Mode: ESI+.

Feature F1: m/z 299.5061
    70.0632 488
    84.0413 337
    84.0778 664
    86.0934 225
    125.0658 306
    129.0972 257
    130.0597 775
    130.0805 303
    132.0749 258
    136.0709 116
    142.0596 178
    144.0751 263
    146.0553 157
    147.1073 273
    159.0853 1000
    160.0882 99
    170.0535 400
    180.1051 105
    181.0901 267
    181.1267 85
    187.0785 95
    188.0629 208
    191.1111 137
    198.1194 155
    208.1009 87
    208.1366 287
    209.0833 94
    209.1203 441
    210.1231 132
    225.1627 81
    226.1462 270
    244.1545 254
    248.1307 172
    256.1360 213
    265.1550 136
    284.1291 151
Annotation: Unassigned. tR 2.5 min.

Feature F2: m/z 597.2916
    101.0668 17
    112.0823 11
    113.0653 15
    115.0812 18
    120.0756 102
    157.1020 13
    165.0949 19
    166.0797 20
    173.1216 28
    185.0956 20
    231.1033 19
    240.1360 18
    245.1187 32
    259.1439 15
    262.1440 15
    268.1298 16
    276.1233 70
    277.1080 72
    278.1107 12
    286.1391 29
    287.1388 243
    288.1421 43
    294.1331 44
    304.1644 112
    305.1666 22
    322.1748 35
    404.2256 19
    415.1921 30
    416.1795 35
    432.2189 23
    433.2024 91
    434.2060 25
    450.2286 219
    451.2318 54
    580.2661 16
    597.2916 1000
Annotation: Ranked ion formulas (unconfirmed): C31H41N4O8+, score 0.10. By mass alone: 157.1020 C12H13+. tR 2.6 min.

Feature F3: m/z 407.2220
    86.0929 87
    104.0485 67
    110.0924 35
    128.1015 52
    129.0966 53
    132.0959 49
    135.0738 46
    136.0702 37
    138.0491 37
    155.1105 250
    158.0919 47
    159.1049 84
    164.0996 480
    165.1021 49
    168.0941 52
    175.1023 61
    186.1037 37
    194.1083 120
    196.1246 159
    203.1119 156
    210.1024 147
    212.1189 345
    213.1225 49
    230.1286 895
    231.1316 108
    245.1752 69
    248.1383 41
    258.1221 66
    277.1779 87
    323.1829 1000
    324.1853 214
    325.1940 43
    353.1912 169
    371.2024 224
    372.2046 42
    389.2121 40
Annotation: Neutral losses: 2 H2O to 371.2024, 3 H2O to 353.1912. tR 2.7 min.

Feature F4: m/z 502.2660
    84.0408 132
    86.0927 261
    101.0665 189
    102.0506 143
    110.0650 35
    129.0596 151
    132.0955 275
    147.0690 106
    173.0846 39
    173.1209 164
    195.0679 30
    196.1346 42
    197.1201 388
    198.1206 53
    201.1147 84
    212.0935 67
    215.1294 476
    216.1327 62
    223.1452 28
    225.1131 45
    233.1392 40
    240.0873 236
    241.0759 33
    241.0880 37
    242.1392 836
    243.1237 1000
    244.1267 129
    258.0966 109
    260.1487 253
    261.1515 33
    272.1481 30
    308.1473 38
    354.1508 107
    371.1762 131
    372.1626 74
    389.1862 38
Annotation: Best ion formula, uncertain: C25H36N5O6+. This ion alone may not settle the call. tR 2.8 min.
Peak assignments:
371.1762 C24H23N2O2+
196.1346 C11H18NO2+

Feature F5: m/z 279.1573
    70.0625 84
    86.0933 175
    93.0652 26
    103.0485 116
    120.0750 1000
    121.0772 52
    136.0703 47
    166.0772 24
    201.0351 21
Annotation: Not annotated. tR 3.0 min.

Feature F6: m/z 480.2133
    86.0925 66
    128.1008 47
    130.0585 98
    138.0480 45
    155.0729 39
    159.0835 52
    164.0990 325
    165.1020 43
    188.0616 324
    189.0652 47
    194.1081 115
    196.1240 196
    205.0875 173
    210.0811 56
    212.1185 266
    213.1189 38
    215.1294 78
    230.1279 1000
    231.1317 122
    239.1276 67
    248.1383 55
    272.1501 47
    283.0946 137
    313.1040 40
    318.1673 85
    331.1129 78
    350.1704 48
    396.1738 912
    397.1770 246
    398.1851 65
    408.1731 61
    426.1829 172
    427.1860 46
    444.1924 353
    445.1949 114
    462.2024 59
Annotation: Neutral losses: 2 H2O to 444.1924, 3 H2O to 426.1829. tR 3.0 min.

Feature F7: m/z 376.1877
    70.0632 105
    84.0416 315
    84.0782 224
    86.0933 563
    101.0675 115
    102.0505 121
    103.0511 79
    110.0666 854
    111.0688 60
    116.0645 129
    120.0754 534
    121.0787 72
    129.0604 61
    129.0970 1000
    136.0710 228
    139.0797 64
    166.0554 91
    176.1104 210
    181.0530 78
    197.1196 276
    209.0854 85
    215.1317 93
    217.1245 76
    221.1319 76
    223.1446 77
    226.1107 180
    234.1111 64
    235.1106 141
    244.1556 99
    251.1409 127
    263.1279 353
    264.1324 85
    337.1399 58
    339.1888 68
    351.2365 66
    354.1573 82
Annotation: Best ion formula, uncertain: C19H26N3O5+. This ion alone may not settle the call. Some main peaks are unassigned, so the spectrum may be mixed. tR 3.1 min.

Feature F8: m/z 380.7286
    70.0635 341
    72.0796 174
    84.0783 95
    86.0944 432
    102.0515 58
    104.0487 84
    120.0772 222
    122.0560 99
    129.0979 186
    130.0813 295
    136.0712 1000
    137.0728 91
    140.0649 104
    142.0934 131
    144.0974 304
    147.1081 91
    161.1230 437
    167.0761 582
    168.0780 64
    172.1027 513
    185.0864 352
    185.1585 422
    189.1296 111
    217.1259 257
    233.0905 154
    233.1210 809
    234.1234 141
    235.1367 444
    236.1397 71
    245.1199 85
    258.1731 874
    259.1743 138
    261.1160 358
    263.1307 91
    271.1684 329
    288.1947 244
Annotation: By mass alone: 72.0796 C4H10N+, 70.0635 C4H8N+. Commonly read as 70.0635 (proline immonium), though other structures fit. tR 3.2 min.

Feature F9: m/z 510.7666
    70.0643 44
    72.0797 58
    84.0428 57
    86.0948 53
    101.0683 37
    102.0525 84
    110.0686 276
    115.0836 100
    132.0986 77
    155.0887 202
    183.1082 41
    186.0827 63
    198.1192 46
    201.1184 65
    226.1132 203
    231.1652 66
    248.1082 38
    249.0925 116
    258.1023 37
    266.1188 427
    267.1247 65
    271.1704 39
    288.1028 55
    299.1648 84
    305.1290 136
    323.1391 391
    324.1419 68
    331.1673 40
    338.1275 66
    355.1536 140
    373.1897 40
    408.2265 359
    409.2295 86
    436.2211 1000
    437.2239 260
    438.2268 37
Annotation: By mass alone: 86.0948 C5H12N+, 72.0797 C4H10N+. tR 3.2 min.

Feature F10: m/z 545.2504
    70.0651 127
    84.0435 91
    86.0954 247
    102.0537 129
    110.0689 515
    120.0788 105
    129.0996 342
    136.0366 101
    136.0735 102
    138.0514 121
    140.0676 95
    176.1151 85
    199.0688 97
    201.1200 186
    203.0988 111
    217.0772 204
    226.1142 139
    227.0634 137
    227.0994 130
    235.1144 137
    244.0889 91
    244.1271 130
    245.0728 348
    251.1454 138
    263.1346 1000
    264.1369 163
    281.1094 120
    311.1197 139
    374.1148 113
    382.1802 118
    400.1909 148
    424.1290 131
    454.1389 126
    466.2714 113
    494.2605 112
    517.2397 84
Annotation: By mass alone: 102.0537 C4H8NO2+, 86.0954 C5H12N+, 70.0651 C4H8N+. Commonly read as 86.0954 (leucine or isoleucine immonium), though other structures fit. tR 3.3 min.

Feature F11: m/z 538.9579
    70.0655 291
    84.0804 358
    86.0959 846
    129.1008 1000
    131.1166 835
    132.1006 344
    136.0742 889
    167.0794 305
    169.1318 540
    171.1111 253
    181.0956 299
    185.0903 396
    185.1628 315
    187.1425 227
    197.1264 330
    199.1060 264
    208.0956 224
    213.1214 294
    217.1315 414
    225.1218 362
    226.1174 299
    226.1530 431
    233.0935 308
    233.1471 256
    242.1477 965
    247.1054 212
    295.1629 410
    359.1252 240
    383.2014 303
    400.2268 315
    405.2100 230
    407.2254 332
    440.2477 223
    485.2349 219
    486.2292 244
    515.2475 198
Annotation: By mass alone: 86.0959 C5H12N+, 84.0804 C5H10N+, 70.0655 C4H8N+. Commonly read as 86.0959 (leucine or isoleucine immonium), 84.0804 (lysine or pipecolate immonium), 70.0655 (proline immonium), though other structures fit. tR 3.3 min.

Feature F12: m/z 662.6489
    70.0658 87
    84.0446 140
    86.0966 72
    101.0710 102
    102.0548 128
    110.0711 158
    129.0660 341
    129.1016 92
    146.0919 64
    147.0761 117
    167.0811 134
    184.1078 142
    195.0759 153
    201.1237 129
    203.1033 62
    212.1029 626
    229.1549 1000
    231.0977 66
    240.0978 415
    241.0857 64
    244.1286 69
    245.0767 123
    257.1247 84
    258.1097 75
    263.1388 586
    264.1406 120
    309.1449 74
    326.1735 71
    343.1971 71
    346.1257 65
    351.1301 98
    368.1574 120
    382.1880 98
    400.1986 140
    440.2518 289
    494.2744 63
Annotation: By mass alone: 102.0548 C4H8NO2+, 101.0710 C4H9N2O+, 86.0966 C5H12N+, 84.0446 C4H6NO+, 70.0658 C4H8N+. tR 3.3 min.

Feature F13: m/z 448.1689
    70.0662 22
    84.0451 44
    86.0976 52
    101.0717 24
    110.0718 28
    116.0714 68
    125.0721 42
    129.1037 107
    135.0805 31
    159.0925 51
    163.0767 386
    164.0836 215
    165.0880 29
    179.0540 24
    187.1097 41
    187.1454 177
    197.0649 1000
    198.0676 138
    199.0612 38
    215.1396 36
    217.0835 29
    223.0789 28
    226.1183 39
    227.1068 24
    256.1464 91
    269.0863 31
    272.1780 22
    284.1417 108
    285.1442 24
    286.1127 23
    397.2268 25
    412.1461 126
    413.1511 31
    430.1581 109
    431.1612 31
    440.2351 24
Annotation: Ranked ion formulas (unconfirmed): C25H26N3O3S+, score 0.19. Neutral losses: H2O to 430.1581, 2 H2O to 412.1461. By mass alone: 116.0714 C5H10NO2+, 86.0976 C5H12N+. tR 3.3 min.

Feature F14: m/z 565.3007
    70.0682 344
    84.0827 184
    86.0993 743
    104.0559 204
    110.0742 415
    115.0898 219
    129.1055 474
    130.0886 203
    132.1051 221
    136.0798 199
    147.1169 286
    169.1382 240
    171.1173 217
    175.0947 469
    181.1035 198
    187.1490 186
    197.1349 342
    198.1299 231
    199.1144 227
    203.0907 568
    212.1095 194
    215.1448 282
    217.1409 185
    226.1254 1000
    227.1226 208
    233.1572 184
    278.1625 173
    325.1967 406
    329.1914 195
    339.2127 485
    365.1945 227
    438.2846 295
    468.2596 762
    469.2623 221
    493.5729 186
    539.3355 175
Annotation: By mass alone: 171.1173 C13H15+, 147.1169 C11H15+. tR 3.4 min.

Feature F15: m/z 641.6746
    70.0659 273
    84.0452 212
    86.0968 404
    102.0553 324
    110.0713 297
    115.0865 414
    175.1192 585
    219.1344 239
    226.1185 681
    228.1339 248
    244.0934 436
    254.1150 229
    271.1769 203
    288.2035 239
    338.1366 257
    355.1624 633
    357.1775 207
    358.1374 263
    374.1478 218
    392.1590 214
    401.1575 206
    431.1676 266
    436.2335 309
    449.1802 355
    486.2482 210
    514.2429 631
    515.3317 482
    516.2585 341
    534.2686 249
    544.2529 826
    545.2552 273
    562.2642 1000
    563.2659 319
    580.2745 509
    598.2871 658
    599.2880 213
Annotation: By mass alone: 115.0865 C5H11N2O+, 102.0553 C4H8NO2+, 86.0968 C5H12N+, 84.0452 C4H6NO+, 70.0659 C4H8N+. Commonly read as 86.0968 (leucine or isoleucine immonium), 84.0452 (glutamate or glutamine fragment), 70.0659 (proline immonium), though other structures fit. tR 3.6 min.

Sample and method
Sample origin: Mus musculus
MS platform: impact
Method: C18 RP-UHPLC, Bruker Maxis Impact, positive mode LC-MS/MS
Keywords: GNPS, Metabolomics, mus musculus
Accession: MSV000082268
